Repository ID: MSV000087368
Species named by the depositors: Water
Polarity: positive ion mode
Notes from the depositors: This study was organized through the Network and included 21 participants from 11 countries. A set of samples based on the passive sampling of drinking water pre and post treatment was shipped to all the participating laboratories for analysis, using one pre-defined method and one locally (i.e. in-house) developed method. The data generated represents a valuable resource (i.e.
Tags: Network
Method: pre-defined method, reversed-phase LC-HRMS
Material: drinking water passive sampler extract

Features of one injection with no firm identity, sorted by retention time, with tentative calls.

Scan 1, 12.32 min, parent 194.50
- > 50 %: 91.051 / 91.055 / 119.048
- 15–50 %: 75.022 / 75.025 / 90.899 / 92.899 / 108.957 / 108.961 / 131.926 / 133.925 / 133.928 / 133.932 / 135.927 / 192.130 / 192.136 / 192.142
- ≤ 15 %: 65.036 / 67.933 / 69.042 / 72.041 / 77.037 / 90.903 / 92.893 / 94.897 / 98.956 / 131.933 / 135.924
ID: Reads as inorganic or metal-containing ion. This scan alone may not settle the call.

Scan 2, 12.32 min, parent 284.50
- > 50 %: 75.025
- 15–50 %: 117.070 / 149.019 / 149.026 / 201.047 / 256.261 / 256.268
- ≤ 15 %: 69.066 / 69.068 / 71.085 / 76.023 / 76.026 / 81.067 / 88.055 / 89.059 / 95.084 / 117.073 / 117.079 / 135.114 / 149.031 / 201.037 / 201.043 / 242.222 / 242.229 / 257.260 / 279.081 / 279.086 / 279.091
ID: Small ions: 71.085 C5H11+.

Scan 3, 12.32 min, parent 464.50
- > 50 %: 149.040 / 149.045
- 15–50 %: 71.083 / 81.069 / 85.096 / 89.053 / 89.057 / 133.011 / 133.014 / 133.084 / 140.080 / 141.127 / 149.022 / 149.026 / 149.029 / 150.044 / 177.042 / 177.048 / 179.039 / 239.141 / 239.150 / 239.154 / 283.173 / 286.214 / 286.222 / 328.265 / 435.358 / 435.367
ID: Small ions: 149.045 C5H9O5+.

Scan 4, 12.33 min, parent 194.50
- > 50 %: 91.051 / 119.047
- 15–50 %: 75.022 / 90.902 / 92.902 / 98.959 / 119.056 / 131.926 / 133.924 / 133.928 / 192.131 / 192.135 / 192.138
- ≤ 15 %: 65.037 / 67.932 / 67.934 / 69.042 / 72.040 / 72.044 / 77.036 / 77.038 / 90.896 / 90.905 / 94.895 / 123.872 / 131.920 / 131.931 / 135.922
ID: Reads as inorganic or metal-containing ion. This scan alone may not settle the call.

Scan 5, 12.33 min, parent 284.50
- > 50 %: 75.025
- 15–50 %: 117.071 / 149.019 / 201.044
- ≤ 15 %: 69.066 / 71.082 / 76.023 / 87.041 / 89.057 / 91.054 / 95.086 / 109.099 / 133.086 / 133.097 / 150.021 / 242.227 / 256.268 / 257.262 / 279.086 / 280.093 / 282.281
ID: Not annotated.

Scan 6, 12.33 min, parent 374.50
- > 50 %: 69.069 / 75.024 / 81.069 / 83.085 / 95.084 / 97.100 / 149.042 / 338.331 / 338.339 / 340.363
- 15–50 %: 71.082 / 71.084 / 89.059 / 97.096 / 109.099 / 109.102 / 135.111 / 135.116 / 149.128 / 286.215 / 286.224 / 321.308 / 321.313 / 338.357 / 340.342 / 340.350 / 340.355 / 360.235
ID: Small ions: 109.102 C8H13+, 89.059 C4H9O2+, 83.085 C6H11+.

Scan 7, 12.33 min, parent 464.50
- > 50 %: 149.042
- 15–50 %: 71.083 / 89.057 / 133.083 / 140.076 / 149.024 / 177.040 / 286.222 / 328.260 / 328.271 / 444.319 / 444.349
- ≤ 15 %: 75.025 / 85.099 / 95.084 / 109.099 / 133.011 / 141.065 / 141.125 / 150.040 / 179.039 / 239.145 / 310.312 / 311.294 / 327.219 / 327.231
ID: No annotation.

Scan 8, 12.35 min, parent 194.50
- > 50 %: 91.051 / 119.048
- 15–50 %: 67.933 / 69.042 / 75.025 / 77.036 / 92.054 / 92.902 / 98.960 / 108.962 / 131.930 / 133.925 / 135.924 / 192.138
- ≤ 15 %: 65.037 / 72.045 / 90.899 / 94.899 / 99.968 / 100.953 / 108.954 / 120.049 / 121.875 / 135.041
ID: Reads as inorganic or metal-containing ion. This scan alone may not settle the call.

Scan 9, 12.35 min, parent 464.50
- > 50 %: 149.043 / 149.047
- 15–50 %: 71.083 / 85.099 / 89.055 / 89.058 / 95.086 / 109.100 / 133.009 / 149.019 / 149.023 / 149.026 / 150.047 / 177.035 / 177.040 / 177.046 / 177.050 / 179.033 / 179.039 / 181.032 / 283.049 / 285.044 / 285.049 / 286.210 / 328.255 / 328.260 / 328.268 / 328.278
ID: Small ions: 95.086 C7H11+.

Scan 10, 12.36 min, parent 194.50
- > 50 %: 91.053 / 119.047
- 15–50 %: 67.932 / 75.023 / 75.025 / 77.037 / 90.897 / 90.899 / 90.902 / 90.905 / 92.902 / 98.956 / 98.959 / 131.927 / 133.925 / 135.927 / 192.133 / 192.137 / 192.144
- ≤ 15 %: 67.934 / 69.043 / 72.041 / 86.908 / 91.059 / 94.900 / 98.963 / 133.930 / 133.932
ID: Reads as inorganic or metal-containing ion. This scan alone may not settle the call.

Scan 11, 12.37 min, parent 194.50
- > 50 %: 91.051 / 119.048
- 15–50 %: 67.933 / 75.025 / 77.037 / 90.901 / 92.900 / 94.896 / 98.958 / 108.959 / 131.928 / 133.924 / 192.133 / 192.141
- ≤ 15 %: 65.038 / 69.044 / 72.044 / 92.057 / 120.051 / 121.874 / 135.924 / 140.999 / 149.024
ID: Reads as inorganic or metal-containing ion. This scan alone may not settle the call.

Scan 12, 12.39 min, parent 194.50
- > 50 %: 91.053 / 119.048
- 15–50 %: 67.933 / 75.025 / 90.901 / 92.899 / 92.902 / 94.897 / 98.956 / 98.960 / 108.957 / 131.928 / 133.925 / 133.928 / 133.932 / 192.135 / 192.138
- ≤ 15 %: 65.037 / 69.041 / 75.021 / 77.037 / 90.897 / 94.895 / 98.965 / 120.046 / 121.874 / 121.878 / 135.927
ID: Reads as inorganic or metal-containing ion. This scan alone may not settle the call.

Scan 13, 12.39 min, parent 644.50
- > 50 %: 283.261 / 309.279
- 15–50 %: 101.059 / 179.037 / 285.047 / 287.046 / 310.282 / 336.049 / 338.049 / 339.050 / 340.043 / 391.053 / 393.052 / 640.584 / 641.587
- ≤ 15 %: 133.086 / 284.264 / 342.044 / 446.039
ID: Small ions: 133.086 C6H13O3+, 101.059 C5H9O2+.

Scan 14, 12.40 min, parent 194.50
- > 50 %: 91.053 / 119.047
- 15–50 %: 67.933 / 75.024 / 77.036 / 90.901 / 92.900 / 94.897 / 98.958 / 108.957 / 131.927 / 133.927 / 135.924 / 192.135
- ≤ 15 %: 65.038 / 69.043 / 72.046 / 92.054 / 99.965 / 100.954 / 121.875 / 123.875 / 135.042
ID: Reads as inorganic or metal-containing ion. This scan alone may not settle the call.

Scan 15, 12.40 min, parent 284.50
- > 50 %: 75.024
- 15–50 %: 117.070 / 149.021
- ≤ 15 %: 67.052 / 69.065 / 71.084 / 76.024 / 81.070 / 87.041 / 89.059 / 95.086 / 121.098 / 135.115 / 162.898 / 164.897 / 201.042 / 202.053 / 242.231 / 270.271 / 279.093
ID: Unknown.

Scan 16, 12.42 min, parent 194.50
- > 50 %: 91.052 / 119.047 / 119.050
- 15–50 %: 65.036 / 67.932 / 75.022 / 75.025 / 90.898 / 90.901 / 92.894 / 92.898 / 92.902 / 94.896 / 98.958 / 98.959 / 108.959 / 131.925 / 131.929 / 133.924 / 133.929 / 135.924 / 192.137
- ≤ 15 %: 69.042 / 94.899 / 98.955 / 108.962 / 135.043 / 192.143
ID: Reads as inorganic or metal-containing ion. This scan alone may not settle the call.

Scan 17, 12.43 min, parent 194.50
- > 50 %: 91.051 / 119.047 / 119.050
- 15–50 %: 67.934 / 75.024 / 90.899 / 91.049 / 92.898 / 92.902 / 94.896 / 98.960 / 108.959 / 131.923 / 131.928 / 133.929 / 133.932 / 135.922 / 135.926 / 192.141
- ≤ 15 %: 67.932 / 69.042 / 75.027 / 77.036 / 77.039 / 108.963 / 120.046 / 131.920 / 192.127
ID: Reads as inorganic or metal-containing ion. This scan alone may not settle the call.

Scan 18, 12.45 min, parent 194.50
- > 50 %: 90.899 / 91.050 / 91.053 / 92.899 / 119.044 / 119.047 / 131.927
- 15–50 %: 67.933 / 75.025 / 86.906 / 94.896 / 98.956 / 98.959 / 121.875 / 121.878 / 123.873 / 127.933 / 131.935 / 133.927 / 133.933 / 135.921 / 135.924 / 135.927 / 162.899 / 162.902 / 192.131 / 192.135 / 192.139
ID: Reads as inorganic or metal-containing ion.

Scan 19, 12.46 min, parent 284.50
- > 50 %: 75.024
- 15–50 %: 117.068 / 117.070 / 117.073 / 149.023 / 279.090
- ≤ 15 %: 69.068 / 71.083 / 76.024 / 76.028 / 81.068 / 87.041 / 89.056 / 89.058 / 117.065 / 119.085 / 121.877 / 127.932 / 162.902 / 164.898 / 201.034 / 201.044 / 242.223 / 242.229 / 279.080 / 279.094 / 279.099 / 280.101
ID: Not annotated.
